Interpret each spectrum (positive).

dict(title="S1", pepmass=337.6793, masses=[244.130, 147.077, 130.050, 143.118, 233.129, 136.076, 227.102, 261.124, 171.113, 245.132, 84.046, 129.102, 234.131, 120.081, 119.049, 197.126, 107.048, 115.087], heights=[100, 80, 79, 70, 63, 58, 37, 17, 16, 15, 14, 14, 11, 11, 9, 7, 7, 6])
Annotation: Low-mass fragments fit 115.087 C5H11N2O+, 84.046 C4H6NO+. tR 2.8 min.

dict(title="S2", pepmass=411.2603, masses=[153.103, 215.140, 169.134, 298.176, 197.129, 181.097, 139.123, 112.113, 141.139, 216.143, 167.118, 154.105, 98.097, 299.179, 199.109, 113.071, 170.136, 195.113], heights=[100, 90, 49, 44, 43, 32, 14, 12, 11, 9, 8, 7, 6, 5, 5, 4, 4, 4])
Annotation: Ion C20H35N4O5+, likely [M+H]+ of C20H34N4O5; structure open. (p = 0.87). tR 2.9 min.
Assigned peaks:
  98.097: C6H12N+
  112.113: C7H14N+
  113.071: C5H9N2O+
  139.123: C8H15N2+
  141.139: C8H17N2+
  153.103: C8H13N2O+
  167.118: C9H15N2O+
  169.134: C9H17N2O+
  181.097: C9H13N2O2+
  197.129: C10H17N2O2+
  199.109: C9H15N2O3+
  215.140: C10H19N2O3+
  298.176: C14H24N3O4+

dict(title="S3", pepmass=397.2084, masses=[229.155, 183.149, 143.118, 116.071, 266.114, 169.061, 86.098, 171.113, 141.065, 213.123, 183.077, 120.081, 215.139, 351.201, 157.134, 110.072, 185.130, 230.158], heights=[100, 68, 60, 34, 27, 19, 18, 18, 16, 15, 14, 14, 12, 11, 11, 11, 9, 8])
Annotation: Ion C18H29N4O6+, likely [M+H]+ of C18H28N4O6; structure open. (p = 0.89). tR 2.9 min.
Assigned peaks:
  86.098: C5H12N+
  110.072: C5H8N3+
  116.071: C5H10NO2+
  120.081: C8H10N+
  141.065: C6H9N2O2+
  143.118: C7H15N2O+
  157.134: C8H17N2O+
  169.061: C7H9N2O3+
  171.113: C8H15N2O2+
  183.077: C8H11N2O3+
  183.149: C10H19N2O+
  185.130: C9H17N2O2+
  213.123: C10H17N2O3+
  215.139: C10H19N2O3+
  229.155: C11H21N2O3+
  266.114: C12H16N3O4+
  351.201: C17H27N4O4+ loss of CH2O2

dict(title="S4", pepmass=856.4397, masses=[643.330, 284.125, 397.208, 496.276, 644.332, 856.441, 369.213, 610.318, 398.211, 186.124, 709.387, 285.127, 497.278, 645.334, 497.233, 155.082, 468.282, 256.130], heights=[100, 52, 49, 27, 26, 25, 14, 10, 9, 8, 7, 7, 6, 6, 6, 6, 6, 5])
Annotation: Ion C37H62N9O14+, likely [M+H]+ of C37H61N9O14; structure open. Class: Carboxylic acids and derivatives. (p = 0.85). tR 2.9 min.
Chance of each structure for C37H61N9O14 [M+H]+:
  CCC(C)C(NC(=O)C(CCC(=O)O)NC(=O)CNC(=O)C1CCCN1C(=O)C(NC(=O)C(N)CC(N)=O)C(C)C)C(=O)NC(C(=O)NC(CCC(=O)O)C(=O)O)C(C)C (in silico), p=0.07
  CC(C)CC(NC(=O)C(CCC(=O)O)NC(=O)CNC(=O)C1CCCN1C(=O)C(NC(=O)C(N)CC(N)=O)C(C)C)C(=O)NC(C(=O)NC(CCC(=O)O)C(=O)O)C(C)C (in silico), p=0.04
  other, p=0.89
Assigned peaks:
  155.082: C7H11N2O2+
  186.124: C8H16N3O2+
  856.441: C37H62N9O14+ (precursor)

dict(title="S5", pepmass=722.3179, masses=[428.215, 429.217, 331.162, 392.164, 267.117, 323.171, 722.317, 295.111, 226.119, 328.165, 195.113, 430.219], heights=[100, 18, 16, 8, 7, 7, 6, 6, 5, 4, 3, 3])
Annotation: Ion C32H48N7O10S+, likely [M+H]+ of C32H47N7O10S; structure open. (p = 0.81). tR 3.0 min.
Chance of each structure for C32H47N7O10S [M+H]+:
  CS(=O)CCC(N)C(=O)NC(Cc1ccccc1)C(=O)N1CCCC1C(=O)N1CCCC1C(=O)NC(CCC(N)=O)C(=O)NC(CO)C(=O)O (in silico), p=0.20
  other, p=0.80
Assigned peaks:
  226.119: C10H16N3O3+
  722.317: C32H48N7O10S+ (precursor)

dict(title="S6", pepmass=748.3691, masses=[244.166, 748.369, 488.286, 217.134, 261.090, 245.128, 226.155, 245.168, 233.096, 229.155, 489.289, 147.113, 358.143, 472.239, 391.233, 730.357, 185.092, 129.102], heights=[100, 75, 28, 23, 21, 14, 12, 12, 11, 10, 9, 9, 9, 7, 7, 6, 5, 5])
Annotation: Likely CSCCC(NC(=O)C(N)CCC(=O)O)C(=O)N1CCCC1C(=O)NC(Cc1ccccc1)C(=O)N1CCCC1C(=O)NC(CCCCN)C(=O)O or a close isomer (C35H53N7O9S, [M+H]+). Class: Polypeptides. (p = 0.75). tR 3.0 min.
Chance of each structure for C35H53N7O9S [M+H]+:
  CSCCC(NC(=O)C(N)CCC(=O)O)C(=O)N1CCCC1C(=O)NC(Cc1ccccc1)C(=O)N1CCCC1C(=O)NC(CCCCN)C(=O)O, p=0.75
  other, p=0.25
Assigned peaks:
  129.102: C6H13N2O+
  147.113: C6H15N2O2+
  185.092: C8H13N2O3+
  217.134: C13H17N2O+
  226.155: C11H20N3O2+
  229.155: C11H21N2O3+
  244.166: C11H22N3O3+
  245.128: C14H17N2O2+
  730.357: C35H52N7O8S+ loss of H2O
  748.369: C35H54N7O9S+ (precursor)

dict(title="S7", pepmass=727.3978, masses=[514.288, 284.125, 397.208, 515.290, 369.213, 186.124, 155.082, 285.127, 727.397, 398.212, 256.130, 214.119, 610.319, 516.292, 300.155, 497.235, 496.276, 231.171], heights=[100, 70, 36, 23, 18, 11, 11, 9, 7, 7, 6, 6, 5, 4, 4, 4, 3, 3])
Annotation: Ion formula probably C32H55N8O11+. (p = 0.88). tR 3.2 min.
Assigned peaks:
  155.082: C7H11N2O2+
  186.124: C8H16N3O2+
  214.119: C9H16N3O3+
  727.397: C32H55N8O11+ (precursor)

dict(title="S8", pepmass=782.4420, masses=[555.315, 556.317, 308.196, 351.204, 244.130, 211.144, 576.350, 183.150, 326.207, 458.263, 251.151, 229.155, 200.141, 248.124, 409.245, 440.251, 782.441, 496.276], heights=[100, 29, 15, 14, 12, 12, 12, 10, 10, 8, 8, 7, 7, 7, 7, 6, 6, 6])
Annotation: Tentatively CCC(C)C(NC(=O)C(N)CC(N)=O)C(=O)N1CCCC1C(=O)N1CCCC1C(=O)NC(CC(C)C)C(=O)NC(C(=O)NC(CCC(N)=O)C(=O)O)C(C)O or a related isomer (C35H59N9O11, [M+H]+). Class: Polypeptides. (p = 0.52). tR 3.3 min.
Chance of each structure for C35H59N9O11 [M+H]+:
  CCC(C)C(NC(=O)C(N)CC(N)=O)C(=O)N1CCCC1C(=O)N1CCCC1C(=O)NC(CC(C)C)C(=O)NC(C(=O)NC(CCC(N)=O)C(=O)O)C(C)O, p=0.25
  other, p=0.75
Assigned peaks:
  183.150: C10H19N2O+
  200.141: C9H18N3O2+
  211.144: C11H19N2O2+
  229.155: C11H21N2O3+
  782.441: C35H60N9O11+ (precursor)

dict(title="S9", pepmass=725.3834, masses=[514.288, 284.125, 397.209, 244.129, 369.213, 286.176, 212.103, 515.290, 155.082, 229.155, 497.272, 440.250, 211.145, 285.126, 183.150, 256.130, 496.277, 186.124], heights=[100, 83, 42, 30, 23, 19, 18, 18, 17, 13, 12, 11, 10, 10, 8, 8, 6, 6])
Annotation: Ion C32H53N8O11+, likely [M+H]+ of C32H52N8O11; structure open. A better scan would help confirm this. (p = 0.77). tR 3.3 min.
Assigned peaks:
  155.082: C7H11N2O2+
  183.150: C10H19N2O+
  186.124: C8H16N3O2+
  211.145: C11H19N2O2+
  212.103: C9H14N3O3+
  229.155: C11H21N2O3+

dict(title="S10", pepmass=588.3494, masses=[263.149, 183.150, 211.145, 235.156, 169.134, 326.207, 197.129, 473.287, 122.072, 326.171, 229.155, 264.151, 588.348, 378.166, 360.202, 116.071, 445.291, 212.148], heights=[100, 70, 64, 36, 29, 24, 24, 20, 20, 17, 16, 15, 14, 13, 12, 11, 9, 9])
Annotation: Ion formula probably C29H46N7O6+. A better scan would help confirm this. (p = 0.53). tR 3.3 min.
Assigned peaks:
  116.071: C5H10NO2+
  122.072: C6H8N3+
  169.134: C9H17N2O+
  183.150: C10H19N2O+
  197.129: C10H17N2O2+
  211.145: C11H19N2O2+
  229.155: C11H21N2O3+
  378.166: C18H24N3O6+
  588.348: C29H46N7O6+ (precursor)

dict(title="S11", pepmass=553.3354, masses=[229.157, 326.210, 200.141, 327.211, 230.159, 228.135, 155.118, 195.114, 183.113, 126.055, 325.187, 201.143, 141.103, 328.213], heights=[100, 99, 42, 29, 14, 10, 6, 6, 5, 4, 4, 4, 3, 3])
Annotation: Tentatively CCC(C)C(NC(=O)C(N)CC(N)=O)C(=O)N1CCCC1C(=O)N1CCCC1C(=O)NC(CC(C)C)C(=O)O or a related isomer (C26H44N6O7, [M+H]+). Class: Polypeptides. A better scan would help confirm this. (p = 0.52). tR 3.3 min.
Chance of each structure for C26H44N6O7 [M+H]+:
  CCC(C)C(NC(=O)C(N)CC(N)=O)C(=O)N1CCCC1C(=O)N1CCCC1C(=O)NC(CC(C)C)C(=O)O, p=0.28
  CCC(C)C(NC(=O)C1CCCN1C(=O)C1CCCN1C(=O)C(NC(=O)C(N)CC(N)=O)C(C)CC)C(=O)O (in silico), p=0.08
  other, p=0.64
Assigned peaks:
  126.055: C6H8NO2+
  155.118: C8H15N2O+
  183.113: C9H15N2O2+
  195.114: C10H15N2O2+
  200.141: C9H18N3O2+
  228.135: C10H18N3O3+

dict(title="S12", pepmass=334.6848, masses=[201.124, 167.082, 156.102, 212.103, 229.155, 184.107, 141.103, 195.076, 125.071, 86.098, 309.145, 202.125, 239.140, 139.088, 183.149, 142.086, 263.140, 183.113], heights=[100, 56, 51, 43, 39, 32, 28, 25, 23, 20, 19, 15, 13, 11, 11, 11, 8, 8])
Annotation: Low-mass fragments fit 86.098 C5H12N+. tR 3.4 min.

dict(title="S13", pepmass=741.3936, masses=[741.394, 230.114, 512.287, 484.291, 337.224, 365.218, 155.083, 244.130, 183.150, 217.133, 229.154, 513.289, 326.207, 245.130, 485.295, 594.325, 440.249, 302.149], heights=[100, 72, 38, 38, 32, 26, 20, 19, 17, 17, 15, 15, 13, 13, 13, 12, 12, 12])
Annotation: Tentatively CCC(C)C(NC(=O)C1CCCN1C(=O)CNC(=O)C1CCCN1C(=O)C(N)Cc1ccccc1)C(=O)N1CCCC1C(=O)NC(CC(N)=O)C(=O)O or a related isomer (C36H52N8O9, [M+H]+). (p = 0.53). tR 3.4 min.
Chance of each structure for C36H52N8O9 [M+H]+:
  CCC(C)C(NC(=O)C1CCCN1C(=O)CNC(=O)C1CCCN1C(=O)C(N)Cc1ccccc1)C(=O)N1CCCC1C(=O)NC(CC(N)=O)C(=O)O, p=0.53
  CC(C)CC(NC(=O)C1CCCN1C(=O)CNC(=O)C1CCCN1C(=O)C(N)Cc1ccccc1)C(=O)N1CCCC1C(=O)NC(CC(N)=O)C(=O)O (in silico), p=0.03
  other, p=0.44
Assigned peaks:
  155.083: C7H11N2O2+
  183.150: C10H19N2O+
  217.133: C13H17N2O+
  741.394: C36H53N8O9+ (precursor)

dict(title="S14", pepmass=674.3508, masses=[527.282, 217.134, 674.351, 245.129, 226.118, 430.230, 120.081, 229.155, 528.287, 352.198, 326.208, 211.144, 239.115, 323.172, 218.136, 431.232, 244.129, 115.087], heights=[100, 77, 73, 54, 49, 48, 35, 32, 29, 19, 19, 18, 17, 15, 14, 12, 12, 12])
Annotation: Likely CC(C)C(NC(=O)C(CO)NC(=O)C(CCC(N)=O)NC(=O)C1CCCN1C(=O)C1CCCN1C(=O)C(N)Cc1ccccc1)C(=O)O or a close isomer (C32H47N7O9, [M+H]+). Class: Polypeptides. (p = 0.72). tR 3.4 min.
Chance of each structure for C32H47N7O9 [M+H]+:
  CC(C)C(NC(=O)C(CO)NC(=O)C(CCC(N)=O)NC(=O)C1CCCN1C(=O)C1CCCN1C(=O)C(N)Cc1ccccc1)C(=O)O, p=0.72
  other, p=0.28
Assigned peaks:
  115.087: C5H11N2O+
  120.081: C8H10N+
  211.144: C11H19N2O2+
  217.134: C13H17N2O+
  226.118: C10H16N3O3+
  229.155: C11H21N2O3+
  245.129: C14H17N2O2+
  674.351: C32H48N7O9+ (precursor)

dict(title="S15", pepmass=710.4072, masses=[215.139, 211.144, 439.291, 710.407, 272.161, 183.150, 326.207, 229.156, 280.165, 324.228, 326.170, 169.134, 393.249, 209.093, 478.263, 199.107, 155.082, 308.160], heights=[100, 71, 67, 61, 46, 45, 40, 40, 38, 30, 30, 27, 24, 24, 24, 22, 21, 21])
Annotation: Tentatively CC(C)CC(NC(=O)C(NC(=O)C1CCCN1C(=O)C(N)CCC(=O)O)C(C)C)C(=O)NCC(=O)N1CCCC1C(=O)NC(C(=O)O)C(C)C or a related isomer (C33H55N7O10, [M+H]+). Class: Polypeptides. (p = 0.52). tR 3.4 min.
Chance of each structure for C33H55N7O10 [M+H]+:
  CC(C)CC(NC(=O)C(NC(=O)C1CCCN1C(=O)C(N)CCC(=O)O)C(C)C)C(=O)NCC(=O)N1CCCC1C(=O)NC(C(=O)O)C(C)C, p=0.41
  other, p=0.59
Assigned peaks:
  155.082: C7H11N2O2+
  169.134: C9H17N2O+
  183.150: C10H19N2O+
  199.107: C9H15N2O3+
  209.093: C10H13N2O3+
  211.144: C11H19N2O2+
  215.139: C10H19N2O3+
  229.156: C11H21N2O3+
  710.407: C33H56N7O10+ (precursor)

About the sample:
Source given for the study: environmental samples
Acquired on: maXis
Preparation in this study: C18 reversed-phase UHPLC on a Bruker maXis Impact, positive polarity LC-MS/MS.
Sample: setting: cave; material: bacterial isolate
Study: Cave Bacteria Metabolic Profiling
Keywords: Cave Bacteria
